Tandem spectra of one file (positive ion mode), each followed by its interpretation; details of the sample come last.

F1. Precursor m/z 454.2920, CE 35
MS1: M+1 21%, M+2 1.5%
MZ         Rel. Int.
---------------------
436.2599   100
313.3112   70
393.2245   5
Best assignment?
Best ion formula, uncertain: C21H45NO7P+. This scan alone may not settle the call. Confidence 0.83. Observed at 84.0 min.
Peak assignments: 313.3112: C20H41O2+

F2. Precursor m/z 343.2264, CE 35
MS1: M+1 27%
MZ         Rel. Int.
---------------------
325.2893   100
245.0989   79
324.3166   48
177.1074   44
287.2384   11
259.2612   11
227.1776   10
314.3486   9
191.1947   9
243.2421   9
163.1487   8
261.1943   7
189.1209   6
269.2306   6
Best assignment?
Best ion formula, uncertain: C22H31O3+. This scan alone may not settle the call. Much of the strong signal is not assigned to this ion. Observed at 84.0 min.

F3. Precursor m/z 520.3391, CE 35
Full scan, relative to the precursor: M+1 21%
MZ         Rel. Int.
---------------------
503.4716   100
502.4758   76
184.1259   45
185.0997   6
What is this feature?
Best ion formula, uncertain: C26H51NO7P+. Much of the strong signal is not assigned to this ion. Observed at 84.0 min.

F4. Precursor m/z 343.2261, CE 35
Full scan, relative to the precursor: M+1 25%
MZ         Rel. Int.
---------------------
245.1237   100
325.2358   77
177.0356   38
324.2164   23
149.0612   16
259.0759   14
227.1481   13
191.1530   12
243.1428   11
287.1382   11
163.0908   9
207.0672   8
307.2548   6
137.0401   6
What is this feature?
Best ion formula, uncertain: C22H31O3+. This scan alone may not settle the call. Much of the strong signal is not assigned to this ion. Observed at 84.0 min.

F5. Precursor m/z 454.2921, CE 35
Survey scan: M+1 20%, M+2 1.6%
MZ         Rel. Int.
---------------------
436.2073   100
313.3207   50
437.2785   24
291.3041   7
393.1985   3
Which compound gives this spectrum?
Best ion formula, uncertain: C21H45NO7P+. This scan alone may not settle the call. Much of the strong signal is not assigned to this ion. Observed at 84.0 min.

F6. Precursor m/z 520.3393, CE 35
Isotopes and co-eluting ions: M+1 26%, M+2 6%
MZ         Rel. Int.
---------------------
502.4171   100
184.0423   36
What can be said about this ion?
Best ion formula, uncertain: C26H51NO7P+. This scan alone may not settle the call. Much of the strong signal is not assigned to this ion. Observed at 84.1 min.

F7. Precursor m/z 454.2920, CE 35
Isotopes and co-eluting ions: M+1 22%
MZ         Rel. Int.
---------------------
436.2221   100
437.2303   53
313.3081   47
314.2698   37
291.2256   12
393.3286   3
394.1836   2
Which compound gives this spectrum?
Best ion formula, uncertain: C21H45NO7P+. Much of the strong signal is not assigned to this ion. Observed at 84.1 min.

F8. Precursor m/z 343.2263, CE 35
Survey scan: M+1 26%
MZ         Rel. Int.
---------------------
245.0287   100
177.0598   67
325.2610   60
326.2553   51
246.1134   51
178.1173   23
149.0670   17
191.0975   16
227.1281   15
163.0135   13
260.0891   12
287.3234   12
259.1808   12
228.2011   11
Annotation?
Best ion formula, uncertain: C22H31O3+. This scan alone may not settle the call. Much of the strong signal is not assigned to this ion. Observed at 84.1 min.

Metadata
Listed for the study as a whole: Petroselinum crispum, blank sample
MS platform: LTQ-FT (Thermo Fisher Scientific)
Sample: organism: Petroselinum crispum; tissue: shoot; treatment: cultivation shelf grown; cultivar: Paramount
Project: LC-MS analysis of parsley
Accession: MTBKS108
